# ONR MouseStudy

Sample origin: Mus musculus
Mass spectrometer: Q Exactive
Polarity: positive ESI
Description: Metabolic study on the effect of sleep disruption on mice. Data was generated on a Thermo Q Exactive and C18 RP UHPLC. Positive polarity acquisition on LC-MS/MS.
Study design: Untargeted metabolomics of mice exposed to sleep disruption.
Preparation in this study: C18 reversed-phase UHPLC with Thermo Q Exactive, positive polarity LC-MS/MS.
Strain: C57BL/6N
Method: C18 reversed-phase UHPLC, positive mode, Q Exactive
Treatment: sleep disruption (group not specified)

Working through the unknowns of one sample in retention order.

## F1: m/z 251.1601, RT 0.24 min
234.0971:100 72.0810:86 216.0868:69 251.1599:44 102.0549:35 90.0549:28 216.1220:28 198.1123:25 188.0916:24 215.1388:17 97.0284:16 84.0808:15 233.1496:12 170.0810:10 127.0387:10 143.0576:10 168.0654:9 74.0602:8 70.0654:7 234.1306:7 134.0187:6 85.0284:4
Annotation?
C10H23N2O5+; most likely C10H22N2O5 as [M+H]+. No structure assigned. Estimated probability 0.94.
Peak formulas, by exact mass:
- 70.0654: C4H8N+
- 72.0810: C4H10N+
- 74.0602: C3H8NO+
- 84.0808: C5H10N+
- 85.0284: C4H5O2+
- 90.0549: C3H8NO2+
- 97.0284: C5H5O2+
- 102.0549: C4H8NO2+
- 127.0387: C6H7O3+
- 170.0810: C8H12NO3+ loss of C2H11NO2
- 188.0916: C8H14NO4+ loss of C2H9NO
- 198.1123: C10H16NO3+ loss of 2 H2O + NH3
- 215.1388: C10H19N2O3+ loss of 2 H2O
- 216.1220: C10H18NO4+ loss of H2O + NH3
- 233.1496: C10H21N2O4+ loss of H2O
- 251.1599: C10H23N2O5+ (precursor)

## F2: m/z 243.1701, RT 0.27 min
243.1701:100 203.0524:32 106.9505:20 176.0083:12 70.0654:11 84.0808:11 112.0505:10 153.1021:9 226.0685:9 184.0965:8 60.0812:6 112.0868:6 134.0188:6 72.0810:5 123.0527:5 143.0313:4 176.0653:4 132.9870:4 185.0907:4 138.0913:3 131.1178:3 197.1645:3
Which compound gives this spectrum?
Ion formula probably C12H23N2O3+. This spectrum alone may not be enough to confirm it.

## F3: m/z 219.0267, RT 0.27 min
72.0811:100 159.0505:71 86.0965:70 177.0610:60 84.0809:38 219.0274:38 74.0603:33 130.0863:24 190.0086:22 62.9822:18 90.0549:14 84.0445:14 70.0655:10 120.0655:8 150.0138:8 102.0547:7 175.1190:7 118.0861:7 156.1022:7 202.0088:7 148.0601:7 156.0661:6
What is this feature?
Low-mass fragments fit 102.0547 C4H8NO2+, 90.0549 C3H8NO2+, 84.0445 C4H6NO+, 74.0603 C3H8NO+, 70.0655 C4H8N+.

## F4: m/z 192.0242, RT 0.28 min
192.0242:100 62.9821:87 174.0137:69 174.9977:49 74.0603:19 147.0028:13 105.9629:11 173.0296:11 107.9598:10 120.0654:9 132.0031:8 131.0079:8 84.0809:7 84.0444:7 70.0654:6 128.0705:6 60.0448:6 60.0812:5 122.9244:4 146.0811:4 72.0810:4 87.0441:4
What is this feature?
Mass differences fit NH3 to 174.9977, H2O to 174.0137, CH3NO to 147.0028, C5H7NO3 to 62.9821.

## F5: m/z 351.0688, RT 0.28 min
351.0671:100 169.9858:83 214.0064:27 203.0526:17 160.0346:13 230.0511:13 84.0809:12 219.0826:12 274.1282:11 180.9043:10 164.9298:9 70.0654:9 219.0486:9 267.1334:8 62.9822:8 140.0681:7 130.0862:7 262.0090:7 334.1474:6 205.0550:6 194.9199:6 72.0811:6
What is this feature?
Low-mass fragments fit 130.0862 C6H12NO2+, 84.0809 C5H10N+, 72.0811 C4H10N+, 70.0654 C4H8N+.

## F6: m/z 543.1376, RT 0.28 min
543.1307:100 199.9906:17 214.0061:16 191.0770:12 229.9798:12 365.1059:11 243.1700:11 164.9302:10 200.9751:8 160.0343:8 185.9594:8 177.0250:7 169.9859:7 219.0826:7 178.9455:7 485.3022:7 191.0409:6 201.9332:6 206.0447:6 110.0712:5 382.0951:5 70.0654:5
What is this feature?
Low-mass fragments fit 110.0712 C5H8N3+, 70.0654 C4H8N+. Possible markers: 110.0712 (histidine immonium), 70.0654 (proline immonium).

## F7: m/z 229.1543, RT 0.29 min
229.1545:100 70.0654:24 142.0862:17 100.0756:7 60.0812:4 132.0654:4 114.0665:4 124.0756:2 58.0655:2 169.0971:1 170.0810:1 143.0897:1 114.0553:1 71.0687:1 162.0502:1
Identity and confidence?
Tentatively Tmap, CC(C(=O)N1CCCC1C(=O)[O-])[N+](C)(C)C (C11H21N2O3, [M]+). Class: Carboxylic acids and derivatives. Estimated probability 0.69.
Chance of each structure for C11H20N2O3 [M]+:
- Tmap, CC(C(=O)N1CCCC1C(=O)[O-])[N+](C)(C)C: 69%
- something else: 31%
Peak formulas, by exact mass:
- 58.0655: C3H8N+
- 60.0812: C3H10N+
- 70.0654: C4H8N+
- 100.0756: C5H10NO+
- 114.0553: C5H8NO2+
- 124.0756: C7H10NO+
- 132.0654: C5H10NO3+ loss of C6H11N
- 142.0862: C7H12NO2+ loss of C4H9NO
- 169.0971: C8H13N2O2+ loss of C3H8O
- 170.0810: C8H12NO3+ loss of C3H9N
- 229.1545: C11H21N2O3+ (precursor)

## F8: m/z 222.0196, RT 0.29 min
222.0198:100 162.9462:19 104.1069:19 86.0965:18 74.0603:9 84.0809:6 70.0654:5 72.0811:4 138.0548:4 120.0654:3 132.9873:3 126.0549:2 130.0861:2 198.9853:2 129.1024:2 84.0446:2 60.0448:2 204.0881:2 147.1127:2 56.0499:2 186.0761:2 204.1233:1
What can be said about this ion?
Ion formula probably C5H13KNO4S+. This spectrum alone may not be enough to confirm it. Estimated probability 0.67.
Chance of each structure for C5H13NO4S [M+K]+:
- choline sulfate, C[N+](C)(C)CCOS(=O)(=O)[O-]: 46%
- something else: 54%
Peak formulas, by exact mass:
- 56.0499: C3H6N+
- 60.0448: C2H6NO+
- 70.0654: C4H8N+
- 72.0811: C4H10N+
- 74.0603: C3H8NO+
- 84.0446: C4H6NO+
- 84.0809: C5H10N+
- 86.0965: C5H12N+
- 120.0654: C4H10NO3+
- 162.9462: C2H4KO4S+ loss of C3H9N
- 222.0198: C5H13KNO4S+ (precursor)

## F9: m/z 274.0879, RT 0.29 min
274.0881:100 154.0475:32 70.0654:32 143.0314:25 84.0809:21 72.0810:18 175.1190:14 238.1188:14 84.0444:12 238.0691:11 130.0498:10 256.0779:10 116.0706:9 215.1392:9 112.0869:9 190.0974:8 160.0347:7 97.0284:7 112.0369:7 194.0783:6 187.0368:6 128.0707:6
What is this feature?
Ion formula probably C9H17NNaO7+. Another ion of the same compound would help confirm this. Estimated probability 0.50.
Peak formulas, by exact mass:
- 70.0654: C4H8N+
- 72.0810: C4H10N+
- 84.0444: C4H6NO+
- 84.0809: C5H10N+
- 97.0284: C5H5O2+
- 112.0369: C3H7NNaO2+
- 116.0706: C5H10NO2+
- 128.0707: C6H10NO2+
- 130.0498: C5H8NO3+
- 143.0314: C4H8NaO4+
- 154.0475: C5H9NNaO3+
- 194.0783: C8H13NNaO3+ loss of CH4O4
- 256.0779: C9H15NNaO6+ loss of H2O
- 274.0881: C9H17NNaO7+ (precursor)

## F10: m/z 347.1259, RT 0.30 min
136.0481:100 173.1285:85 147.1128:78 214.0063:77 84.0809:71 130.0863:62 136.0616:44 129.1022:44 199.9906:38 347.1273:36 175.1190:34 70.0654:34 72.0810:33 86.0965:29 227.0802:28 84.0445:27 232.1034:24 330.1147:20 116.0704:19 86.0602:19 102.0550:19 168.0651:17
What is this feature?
Low-mass fragments fit 173.1285 C8H17N2O2+, 147.1128 C6H15N2O2+, 130.0863 C6H12NO2+, 129.1022 C6H13N2O+, 116.0704 C5H10NO2+, 102.0550 C4H8NO2+, 86.0965 C5H12N+, 86.0602 C4H8NO+, 84.0809 C5H10N+, 84.0445 C4H6NO+, 72.0810 C4H10N+, 70.0654 C4H8N+. Possible markers: 86.0965 (leucine or isoleucine immonium), 84.0809 (lysine or pipecolate immonium), 84.0445 (glutamate or glutamine fragment).

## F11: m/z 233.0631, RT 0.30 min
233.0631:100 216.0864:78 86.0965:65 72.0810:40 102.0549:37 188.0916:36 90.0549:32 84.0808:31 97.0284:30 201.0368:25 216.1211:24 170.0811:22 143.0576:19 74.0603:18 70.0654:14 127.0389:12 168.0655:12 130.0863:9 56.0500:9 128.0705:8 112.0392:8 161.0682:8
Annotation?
Mass differences fit CH4O to 201.0368. Low-mass fragments fit 168.0655 C8H10NO3+, 128.0705 C6H10NO2+, 112.0392 C5H6NO2+, 102.0549 C4H8NO2+, 97.0284 C5H5O2+, 90.0549 C3H8NO2+, 74.0603 C3H8NO+, 70.0654 C4H8N+, 56.0500 C3H6N+. Possible markers: 70.0654 (proline immonium).

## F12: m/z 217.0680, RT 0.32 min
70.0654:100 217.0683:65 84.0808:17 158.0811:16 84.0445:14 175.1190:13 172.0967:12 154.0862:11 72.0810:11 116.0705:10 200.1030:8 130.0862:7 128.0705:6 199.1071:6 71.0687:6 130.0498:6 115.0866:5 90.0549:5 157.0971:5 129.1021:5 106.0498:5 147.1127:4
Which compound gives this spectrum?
Low-mass fragments fit 84.0445 C4H6NO+, 70.0654 C4H8N+. Possible markers: 70.0654 (proline immonium).

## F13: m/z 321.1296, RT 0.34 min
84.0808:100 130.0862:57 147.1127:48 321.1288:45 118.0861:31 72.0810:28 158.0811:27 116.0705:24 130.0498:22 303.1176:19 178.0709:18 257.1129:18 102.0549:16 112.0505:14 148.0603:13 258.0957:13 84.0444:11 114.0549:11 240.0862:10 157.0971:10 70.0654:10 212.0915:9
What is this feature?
C12H21N2O8+; most likely C12H20N2O8 as [M+H]+. No structure assigned. This scan alone may not settle the call. Estimated probability 0.86.
Peak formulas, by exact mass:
- 70.0654: C4H8N+
- 72.0810: C4H10N+
- 84.0444: C4H6NO+
- 84.0808: C5H10N+
- 102.0549: C4H8NO2+
- 114.0549: C5H8NO2+
- 116.0705: C5H10NO2+
- 118.0861: C5H12NO2+
- 130.0498: C5H8NO3+
- 130.0862: C6H12NO2+
- 147.1127: C6H15N2O2+
- 148.0603: C5H10NO4+
- 157.0971: C7H13N2O2+
- 158.0811: C7H12NO3+
- 178.0709: C6H12NO5+
- 212.0915: C10H14NO4+
- 240.0862: C11H14NO5+ loss of CH7NO3
- 257.1129: C11H17N2O5+ loss of CH2O2 + H2O
- 303.1176: C12H19N2O7+ loss of H2O
- 321.1288: C12H21N2O8+ (precursor)

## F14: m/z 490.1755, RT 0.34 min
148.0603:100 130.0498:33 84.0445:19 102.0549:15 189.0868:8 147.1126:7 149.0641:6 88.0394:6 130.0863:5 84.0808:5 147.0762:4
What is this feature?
Reads as magnesium adduct ion (MgC17H30N4O11+). Estimated probability 0.56.

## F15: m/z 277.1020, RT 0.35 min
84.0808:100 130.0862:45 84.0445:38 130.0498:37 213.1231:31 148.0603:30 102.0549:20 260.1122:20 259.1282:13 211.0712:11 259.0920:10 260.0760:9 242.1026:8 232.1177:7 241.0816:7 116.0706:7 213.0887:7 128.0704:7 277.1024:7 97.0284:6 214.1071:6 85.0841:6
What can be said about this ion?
[M+H]+ of C10H16N2O7; a weak lead is .gamma.-Glutamyl-L-glutamic Acid, NC(CCC(=O)NC(CCC(=O)O)C(=O)O)C(=O)O or something close to it. Estimated probability 0.55.
Chance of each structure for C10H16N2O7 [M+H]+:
- .gamma.-Glutamyl-L-glutamic Acid, NC(CCC(=O)NC(CCC(=O)O)C(=O)O)C(=O)O: 33%
- Glu-glu, NC(CCC(=O)O)C(=O)NC(CCC(=O)O)C(=O)O: 5%
- something else: 62%
Peak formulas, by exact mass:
- 84.0445: C4H6NO+
- 84.0808: C5H10N+
- 97.0284: C5H5O2+
- 102.0549: C4H8NO2+
- 116.0706: C5H10NO2+
- 128.0704: C6H10NO2+
- 130.0498: C5H8NO3+
- 130.0862: C6H12NO2+
- 148.0603: C5H10NO4+
- 211.0712: C9H11N2O4+ loss of CH6O3
- 241.0816: C10H13N2O5+ loss of 2 H2O
- 259.0920: C10H15N2O6+ loss of H2O
- 260.0760: C10H14NO7+ loss of NH3
- 277.1024: C10H17N2O7+ (precursor)

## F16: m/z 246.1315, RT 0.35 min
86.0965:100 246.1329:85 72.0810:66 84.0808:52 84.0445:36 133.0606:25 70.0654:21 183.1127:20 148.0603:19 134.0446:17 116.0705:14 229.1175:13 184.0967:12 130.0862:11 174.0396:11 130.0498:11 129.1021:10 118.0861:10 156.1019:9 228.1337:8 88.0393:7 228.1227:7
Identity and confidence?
C11H20NO5+; most likely C11H19NO5 as [M+H]+. No structure assigned. Class: Carboxylic acids and derivatives. Estimated probability 0.87.
Peak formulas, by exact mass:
- 70.0654: C4H8N+
- 72.0810: C4H10N+
- 84.0445: C4H6NO+
- 84.0808: C5H10N+
- 86.0965: C5H12N+
- 88.0393: C3H6NO2+
- 116.0705: C5H10NO2+
- 118.0861: C5H12NO2+
- 130.0498: C5H8NO3+
- 130.0862: C6H12NO2+
- 134.0446: C4H8NO4+
- 148.0603: C5H10NO4+ loss of C6H10O
- 156.1019: C8H14NO2+ loss of C3H6O3
- 174.0396: C6H8NO5+ loss of C5H12
- 184.0967: C9H14NO3+ loss of C2H6O2
- 228.1227: C11H18NO4+ loss of H2O
- 246.1329: C11H20NO5+ (precursor)

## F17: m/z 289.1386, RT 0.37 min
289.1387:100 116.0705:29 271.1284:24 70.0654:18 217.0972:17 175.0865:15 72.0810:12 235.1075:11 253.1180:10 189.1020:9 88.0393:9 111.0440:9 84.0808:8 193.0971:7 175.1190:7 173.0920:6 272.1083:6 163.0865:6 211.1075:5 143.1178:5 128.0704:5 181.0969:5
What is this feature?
C12H21N2O6+; most likely C12H20N2O6 as [M+H]+. No structure assigned. Class: Diazines. This scan alone may not settle the call. Estimated probability 0.85.
Peak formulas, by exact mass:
- 70.0654: C4H8N+
- 72.0810: C4H10N+
- 84.0808: C5H10N+
- 88.0393: C3H6NO2+
- 111.0440: C6H7O2+
- 116.0705: C5H10NO2+
- 128.0704: C6H10NO2+
- 143.1178: C7H15N2O+
- 163.0865: C9H11N2O+
- 173.0920: C7H13N2O3+
- 175.0865: C10H11N2O+
- 181.0969: C9H13N2O2+
- 189.1020: C11H13N2O+
- 193.0971: C10H13N2O2+ loss of C2H8O4
- 211.1075: C10H15N2O3+ loss of C2H6O3
- 217.0972: C12H13N2O2+ loss of H8O4
- 235.1075: C12H15N2O3+ loss of 3 H2O
- 253.1180: C12H17N2O4+ loss of 2 H2O
- 271.1284: C12H19N2O5+ loss of H2O
- 289.1387: C12H21N2O6+ (precursor)

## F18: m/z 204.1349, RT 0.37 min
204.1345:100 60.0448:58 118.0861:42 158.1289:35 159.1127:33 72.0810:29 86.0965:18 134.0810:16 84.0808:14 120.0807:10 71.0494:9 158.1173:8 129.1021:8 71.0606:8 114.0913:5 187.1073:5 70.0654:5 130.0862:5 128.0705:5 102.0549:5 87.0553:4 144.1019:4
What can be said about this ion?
C8H18N3O3+; most likely C8H17N3O3 as [M+H]+. No structure assigned. Estimated probability 0.77.
Peak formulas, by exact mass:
- 60.0448: C2H6NO+
- 70.0654: C4H8N+
- 71.0494: C4H7O+
- 71.0606: C3H7N2+
- 72.0810: C4H10N+
- 84.0808: C5H10N+
- 86.0965: C5H12N+
- 87.0553: C3H7N2O+
- 102.0549: C4H8NO2+
- 114.0913: C6H12NO+ loss of C2H6N2O2
- 118.0861: C5H12NO2+ loss of C3H6N2O
- 128.0705: C6H10NO2+ loss of C2H8N2O
- 129.1021: C6H13N2O+ loss of C2H5NO2
- 130.0862: C6H12NO2+ loss of C2H6N2O
- 134.0810: C5H12NO3+ loss of C3H6N2
- 144.1019: C7H14NO2+ loss of CH4N2O
- 158.1289: C7H16N3O+ loss of CH2O2
- 159.1127: C7H15N2O2+ loss of CH3NO
- 187.1073: C8H15N2O3+ loss of NH3
- 204.1345: C8H18N3O3+ (precursor)

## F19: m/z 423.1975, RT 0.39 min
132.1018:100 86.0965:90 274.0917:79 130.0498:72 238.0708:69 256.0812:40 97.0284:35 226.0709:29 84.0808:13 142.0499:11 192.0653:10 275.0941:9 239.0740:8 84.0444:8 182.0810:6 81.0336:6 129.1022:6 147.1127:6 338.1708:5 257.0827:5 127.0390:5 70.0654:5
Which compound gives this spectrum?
C17H31N2O10+; most likely C17H30N2O10 as [M+H]+. No structure assigned. This scan alone may not settle the call. Estimated probability 0.83.
Chance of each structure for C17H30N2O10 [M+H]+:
- N-Fructosyl isoleucylglutamate, CCC(C)C(NCC1(O)OCC(O)C(O)C1O)C(=O)NC(CCC(=O)O)C(=O)O: 11%
- CC(C)CC(NCC(=O)C(O)C(O)C(O)CO)C(=O)NC(CCC(=O)O)C(=O)O (in silico): 8%
- something else: 81%
Peak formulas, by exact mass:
- 70.0654: C4H8N+
- 81.0336: C5H5O+
- 84.0444: C4H6NO+
- 84.0808: C5H10N+
- 86.0965: C5H12N+
- 97.0284: C5H5O2+
- 127.0390: C6H7O3+
- 129.1022: C6H13N2O+
- 130.0498: C5H8NO3+
- 132.1018: C6H14NO2+
- 142.0499: C6H8NO3+
- 147.1127: C6H15N2O2+
- 182.0810: C9H12NO3+
- 192.0653: C10H10NO3+
- 226.0709: C10H12NO5+
- 274.0917: C11H16NO7+

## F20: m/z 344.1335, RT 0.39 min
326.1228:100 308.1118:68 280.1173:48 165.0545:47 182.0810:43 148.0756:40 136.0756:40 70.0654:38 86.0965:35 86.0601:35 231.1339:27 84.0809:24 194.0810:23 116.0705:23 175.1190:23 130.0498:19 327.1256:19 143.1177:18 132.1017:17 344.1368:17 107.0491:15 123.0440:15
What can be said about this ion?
[M+H]+ of C15H21NO8; probably N-Fructosyl tyrosine, O=C(O)C(Cc1ccc(O)cc1)NCC1(O)OC(CO)C(O)C1O or a near isomer. Estimated probability 0.83.
Chance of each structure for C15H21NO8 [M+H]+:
- N-Fructosyl tyrosine, O=C(O)C(Cc1ccc(O)cc1)NCC1(O)OC(CO)C(O)C1O: 49%
- N-(1-deoxy-fructopyranos-1-yl)-tyrosine betaine, O=C(O)C(Cc1ccc(O)cc1)NCC1(O)OCC(O)C(O)C1O: 18%
- O=C(O)C(Cc1ccc(O)cc1)NCC(=O)C(O)C(O)C(O)CO: 13%
- NC(Cc1ccc(O)cc1)C(=O)OCC1OC(O)(CO)C(O)C1O: 4%
- O=C(O)C(Cc1ccc(O)cc1)NC1(CO)OC(CO)C(O)C1O: 4%
- something else: 12%
Peak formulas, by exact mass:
- 70.0654: C4H8N+
- 84.0809: C5H10N+
- 86.0601: C4H8NO+
- 86.0965: C5H12N+
- 107.0491: C7H7O+
- 116.0705: C5H10NO2+
- 123.0440: C7H7O2+
- 130.0498: C5H8NO3+
- 132.1017: C6H14NO2+
- 136.0756: C8H10NO+
- 148.0756: C9H10NO+
- 165.0545: C9H9O3+
- 182.0810: C9H12NO3+
- 194.0810: C10H12NO3+
- 280.1173: C14H18NO5+ loss of CH2O2 + H2O
- 308.1118: C15H18NO6+ loss of 2 H2O
- 326.1228: C15H20NO7+ loss of H2O
- 344.1368: C15H22NO8+ (precursor)

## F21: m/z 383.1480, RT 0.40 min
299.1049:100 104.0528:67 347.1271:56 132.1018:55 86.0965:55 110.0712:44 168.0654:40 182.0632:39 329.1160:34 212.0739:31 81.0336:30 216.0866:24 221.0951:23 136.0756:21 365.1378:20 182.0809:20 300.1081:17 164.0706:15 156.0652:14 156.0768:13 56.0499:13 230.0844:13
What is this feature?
C14H27N2O8S+; most likely C14H26N2O8S as [M+H]+. No structure assigned. Estimated probability 0.86.
Chance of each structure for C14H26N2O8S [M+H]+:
- CSCCC(NCC(=O)C(O)C(O)C(O)CO)C(=O)NC(C)C(=O)O (in silico): 15%
- something else: 85%
Peak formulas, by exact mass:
- 56.0499: C3H6N+
- 81.0336: C5H5O+
- 86.0965: C5H12N+
- 104.0528: C4H10NS+
- 132.1018: C6H14NO2+
- 136.0756: C8H10NO+
- 156.0652: C7H10NO3+
- 164.0706: C9H10NO2+
- 168.0654: C8H10NO3+
- 182.0632: C9H12NOS+
- 182.0809: C9H12NO3+
- 216.0866: C9H14NO5+
- 221.0951: C8H17N2O3S+
- 230.0844: C10H16NO3S+
- 299.1049: C13H19N2O4S+ loss of CH8O4
- 329.1160: C14H21N2O5S+ loss of 3 H2O
- 347.1271: C14H23N2O6S+ loss of 2 H2O
- 365.1378: C14H25N2O7S+ loss of H2O

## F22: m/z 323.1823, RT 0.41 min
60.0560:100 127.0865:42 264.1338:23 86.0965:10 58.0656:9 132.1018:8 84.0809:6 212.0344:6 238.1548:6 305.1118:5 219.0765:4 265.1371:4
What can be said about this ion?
Ion formula probably C14H23N6O3+. Estimated probability 0.58.
Peak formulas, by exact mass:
- 58.0656: C3H8N+
- 84.0809: C5H10N+
- 86.0965: C5H12N+
- 127.0865: C6H11N2O+
- 132.1018: C6H14NO2+
- 219.0765: C11H11N2O3+
- 238.1548: C12H20N3O2+ loss of C2H3N3O
- 264.1338: C13H18N3O3+ loss of CH5N3
